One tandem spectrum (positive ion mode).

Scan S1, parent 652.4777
> 30 %: 177.0547 [C10H9O3+], 277.2159 [C18H29O2+]
10–30 %: 145.0285 [C9H5O2+], 178.0579, 309.2414 [C19H33O3+]
≤ 10 %: 81.0700 [C6H9+], 93.0700 [C7H9+], 95.0855 [C7H11+], 102.0676, 107.0864, 109.1022, 121.1011 [C9H13+], 135.1183, 146.0958, 217.1434 [C11H21O4+], 278.2188, 310.2453, 317.1734, 495.2664, 496.2793, 551.3364, 607.4021
ID: [M+NH4]+ of C37H62O8; a weak lead is COc1cc(C=CC(=O)OCCCCCCCCCCCCCCCCCCCCCCCC(=O)OCC(O)CO)ccc1O or something close to it. Confidence 0.59. Observed at 6.2 min.
Chance of each structure for C37H62O8 [M+NH4]+: COc1cc(C=CC(=O)OCCCCCCCCCCCCCCCCCCCCCCCC(=O)OCC(O)CO)ccc1O 0.59; none of these 0.41

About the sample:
Organism or sample type: Zea mays
Acquired on: Q-Exactive
Preparation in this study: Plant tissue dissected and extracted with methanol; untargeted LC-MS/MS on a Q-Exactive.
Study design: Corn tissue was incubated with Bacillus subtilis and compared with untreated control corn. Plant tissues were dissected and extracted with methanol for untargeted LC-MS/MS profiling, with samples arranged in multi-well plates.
Material: corn plant tissue
Extract: methanol
Treatment: untreated control
Project: Corn-Bacillus Interaction V
